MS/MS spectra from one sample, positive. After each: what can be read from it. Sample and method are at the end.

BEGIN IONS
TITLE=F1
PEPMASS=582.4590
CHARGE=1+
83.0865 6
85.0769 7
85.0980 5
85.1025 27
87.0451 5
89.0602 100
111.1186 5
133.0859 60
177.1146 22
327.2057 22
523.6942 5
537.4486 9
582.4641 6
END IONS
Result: Ion formula probably C30H64NO9+. This scan alone may not settle the call. Eluted at 6.0 min.
Annotated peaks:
m/z 83.0865 C6H11+
m/z 87.0451 C4H7O2+
m/z 89.0602 C4H9O2+
m/z 133.0859 C6H13O3+
m/z 177.1146 C11H15NO+•
m/z 582.4641 precursor

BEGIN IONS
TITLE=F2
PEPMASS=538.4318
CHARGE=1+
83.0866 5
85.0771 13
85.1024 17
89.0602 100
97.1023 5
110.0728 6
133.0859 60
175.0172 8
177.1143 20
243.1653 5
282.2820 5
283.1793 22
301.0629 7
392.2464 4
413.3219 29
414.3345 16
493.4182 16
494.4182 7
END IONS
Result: Ion formula probably C28H60NO8+. Eluted at 6.0 min.
Annotated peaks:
m/z 83.0866 C6H11+
m/z 85.1024 C6H13+
m/z 97.1023 C7H13+
m/z 283.1793 C15H25NO4+•

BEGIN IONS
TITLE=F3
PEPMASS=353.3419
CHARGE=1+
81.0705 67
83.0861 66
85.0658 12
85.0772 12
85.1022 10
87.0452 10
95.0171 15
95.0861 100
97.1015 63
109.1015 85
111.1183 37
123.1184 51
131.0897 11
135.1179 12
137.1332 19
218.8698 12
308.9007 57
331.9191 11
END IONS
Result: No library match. Formula candidates: C23H45O2+ 0.71. Top candidate: [M+H]+ of C23H44O2. If C23H45O2+: fragments: 137.1332 C10H17+, 135.1179 C10H15+, 109.1015 C8H13+, 97.1015 C7H13+, 95.0861 C7H11+, 87.0452 C4H7O2+, 85.1022 C6H13+, 85.0658 C5H9O+, 83.0861 C6H11+, 81.0705 C6H9+. Eluted at 6.0 min.

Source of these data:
Organism or sample type: Homo sapiens
Mass spectrometer: Q Exactive
Preparation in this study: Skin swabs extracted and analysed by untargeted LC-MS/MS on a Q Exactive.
Run details: material: skin swab
Project: MS Person Group 2
MassIVE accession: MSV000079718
